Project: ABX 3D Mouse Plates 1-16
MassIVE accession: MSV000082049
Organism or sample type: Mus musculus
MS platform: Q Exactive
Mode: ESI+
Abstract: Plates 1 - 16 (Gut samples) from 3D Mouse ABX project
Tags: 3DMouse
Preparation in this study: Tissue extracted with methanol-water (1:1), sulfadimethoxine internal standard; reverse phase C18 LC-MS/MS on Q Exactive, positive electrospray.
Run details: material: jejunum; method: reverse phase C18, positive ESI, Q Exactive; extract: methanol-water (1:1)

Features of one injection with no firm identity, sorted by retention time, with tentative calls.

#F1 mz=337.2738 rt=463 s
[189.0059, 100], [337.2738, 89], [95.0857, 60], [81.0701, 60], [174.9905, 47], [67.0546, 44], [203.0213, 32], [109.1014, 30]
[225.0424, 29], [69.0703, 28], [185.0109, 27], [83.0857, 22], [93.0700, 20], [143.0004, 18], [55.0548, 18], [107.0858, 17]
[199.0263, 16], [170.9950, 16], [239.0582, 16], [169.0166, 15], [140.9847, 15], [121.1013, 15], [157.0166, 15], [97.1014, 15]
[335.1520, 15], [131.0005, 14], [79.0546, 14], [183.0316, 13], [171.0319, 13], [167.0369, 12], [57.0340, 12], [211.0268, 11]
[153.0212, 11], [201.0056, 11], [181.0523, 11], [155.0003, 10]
Peaks explained: 95.0857 C7H11+, 81.0701 C6H9+. Ion formula C21H37O3+; adduct and structure open.

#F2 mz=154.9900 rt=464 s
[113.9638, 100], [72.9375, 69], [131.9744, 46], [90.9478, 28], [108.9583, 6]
Likely inorganic or metal-containing ion.

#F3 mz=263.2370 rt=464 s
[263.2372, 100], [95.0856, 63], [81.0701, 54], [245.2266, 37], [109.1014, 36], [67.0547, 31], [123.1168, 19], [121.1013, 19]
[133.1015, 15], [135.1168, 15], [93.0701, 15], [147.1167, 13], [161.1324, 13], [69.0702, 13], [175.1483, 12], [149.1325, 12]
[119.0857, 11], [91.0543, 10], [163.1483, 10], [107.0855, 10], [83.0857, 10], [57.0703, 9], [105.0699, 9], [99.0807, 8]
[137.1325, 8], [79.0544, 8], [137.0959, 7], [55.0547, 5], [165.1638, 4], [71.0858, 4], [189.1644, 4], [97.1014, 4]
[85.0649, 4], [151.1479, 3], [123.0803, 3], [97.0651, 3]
Main product ions: 245.2266 C18H29+, 123.1168 C9H15+, 109.1014 C8H13+, 95.0856 C7H11+, 81.0701 C6H9+, 67.0547 C5H7+. Ion formula C18H31O+; adduct and structure open.

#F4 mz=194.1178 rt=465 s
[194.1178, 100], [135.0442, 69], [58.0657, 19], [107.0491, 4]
Peaks explained: 135.0442 C8H7O2+, 58.0657 C3H8N+. Tentatively (4-carboxyphenyl)methyl-trimethylazanium, C[N+](C)(C)Cc1ccc(C(=O)O)cc1 (C11H16NO2, [M]+).
Structure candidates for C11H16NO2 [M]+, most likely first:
  (4-carboxyphenyl)methyl-trimethylazanium, C[N+](C)(C)Cc1ccc(C(=O)O)cc1 (0.58)
  (3-carboxyphenyl)methyl-trimethylazanium, C[N+](C)(C)Cc1cccc(C(=O)O)c1 (0.06)
  other (0.36)

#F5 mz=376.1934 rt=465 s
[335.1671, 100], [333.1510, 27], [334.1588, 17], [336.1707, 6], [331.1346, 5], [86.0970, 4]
Formula candidates: C21H30NO3S+ (score 0.70, explains 69%). The first would be C21H29NO3S as [M+H]+. If C21H30NO3S+: assigned ions: 335.1671 C19H27O3S+, 333.1510 C19H25O3S+, 86.0970 C5H12N+.

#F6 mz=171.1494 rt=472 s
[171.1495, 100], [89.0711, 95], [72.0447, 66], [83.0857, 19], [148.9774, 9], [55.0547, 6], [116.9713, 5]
Assigned ions: 89.0711 C3H9N2O+, 83.0857 C6H11+, 72.0447 C3H6NO+. Tentatively 3-Cyclohexyl-1,1-dimethylurea, CN(C)C(=O)NC1CCCCC1 (C9H18N2O, [M+H]+).
Structure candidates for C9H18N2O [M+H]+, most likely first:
  3-Cyclohexyl-1,1-dimethylurea, CN(C)C(=O)NC1CCCCC1 (0.59)
  other (0.41)

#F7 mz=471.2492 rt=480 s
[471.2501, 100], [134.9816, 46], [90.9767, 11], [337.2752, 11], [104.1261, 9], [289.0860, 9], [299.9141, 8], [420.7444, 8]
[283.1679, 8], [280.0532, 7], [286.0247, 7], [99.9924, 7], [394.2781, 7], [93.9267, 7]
Best ion formula, uncertain: C22H41NaO7P+. This scan alone may not settle the call.

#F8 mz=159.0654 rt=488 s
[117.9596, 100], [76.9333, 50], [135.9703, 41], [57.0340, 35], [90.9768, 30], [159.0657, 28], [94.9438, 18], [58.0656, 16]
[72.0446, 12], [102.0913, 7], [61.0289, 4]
Best ion formula, uncertain: C7H11O4+. This scan alone may not settle the call.

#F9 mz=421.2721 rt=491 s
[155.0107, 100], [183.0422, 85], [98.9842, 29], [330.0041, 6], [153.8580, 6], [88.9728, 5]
Fragments: 183.0422 C5H12O5P+, 155.0107 C3H8O5P+, 98.9842 H4O4P+. Best ion formula, uncertain: C21H42O6P+.

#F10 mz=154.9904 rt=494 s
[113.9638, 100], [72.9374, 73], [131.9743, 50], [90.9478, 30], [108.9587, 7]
Likely inorganic or metal-containing ion.

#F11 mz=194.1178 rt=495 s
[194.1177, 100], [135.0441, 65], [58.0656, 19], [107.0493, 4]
Fragments: 135.0441 C8H7O2+, 58.0656 C3H8N+. Tentatively (4-carboxyphenyl)methyl-trimethylazanium, C[N+](C)(C)Cc1ccc(C(=O)O)cc1 (C11H16NO2, [M]+).
Structure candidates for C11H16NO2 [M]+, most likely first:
  (4-carboxyphenyl)methyl-trimethylazanium, C[N+](C)(C)Cc1ccc(C(=O)O)cc1 (0.58)
  (3-carboxyphenyl)methyl-trimethylazanium, C[N+](C)(C)Cc1cccc(C(=O)O)c1 (0.06)
  other (0.36)

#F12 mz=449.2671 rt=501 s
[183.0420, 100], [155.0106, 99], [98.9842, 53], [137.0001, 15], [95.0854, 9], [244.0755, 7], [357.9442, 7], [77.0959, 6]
Best ion formula, uncertain: C22H42O7P+. This ion alone may not settle the call.

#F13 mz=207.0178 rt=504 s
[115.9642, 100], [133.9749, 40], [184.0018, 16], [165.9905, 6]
Likely inorganic or metal-containing ion.

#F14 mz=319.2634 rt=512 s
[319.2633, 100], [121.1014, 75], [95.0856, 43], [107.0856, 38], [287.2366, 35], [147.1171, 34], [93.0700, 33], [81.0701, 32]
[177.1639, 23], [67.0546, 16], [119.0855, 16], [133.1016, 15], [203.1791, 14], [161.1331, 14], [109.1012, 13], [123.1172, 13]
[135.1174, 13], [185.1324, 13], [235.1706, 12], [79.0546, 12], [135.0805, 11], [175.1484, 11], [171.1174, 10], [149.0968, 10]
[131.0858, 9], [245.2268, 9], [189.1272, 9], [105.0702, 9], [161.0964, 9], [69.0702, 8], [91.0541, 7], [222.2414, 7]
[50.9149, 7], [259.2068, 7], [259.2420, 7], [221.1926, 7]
Fragment formulas: 287.2366 C20H31O+, 121.1014 C9H13+, 107.0856 C8H11+, 95.0856 C7H11+. A weak lead: FA 20:3;O methyl ester, C21H36O3, [M+H-H2O]+.

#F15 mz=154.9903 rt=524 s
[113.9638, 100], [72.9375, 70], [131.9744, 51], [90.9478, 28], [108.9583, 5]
Likely inorganic or metal-containing ion.

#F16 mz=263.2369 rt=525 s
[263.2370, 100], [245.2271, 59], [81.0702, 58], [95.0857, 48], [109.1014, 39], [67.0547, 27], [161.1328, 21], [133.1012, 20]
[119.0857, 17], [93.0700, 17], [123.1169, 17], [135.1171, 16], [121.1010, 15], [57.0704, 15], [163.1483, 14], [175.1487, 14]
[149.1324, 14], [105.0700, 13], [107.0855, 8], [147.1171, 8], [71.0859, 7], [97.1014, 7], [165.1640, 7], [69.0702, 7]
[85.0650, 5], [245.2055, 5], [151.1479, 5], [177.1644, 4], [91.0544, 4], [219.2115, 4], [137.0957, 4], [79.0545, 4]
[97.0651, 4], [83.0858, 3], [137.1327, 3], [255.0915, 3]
Ion formula C18H31O+; adduct and structure open.
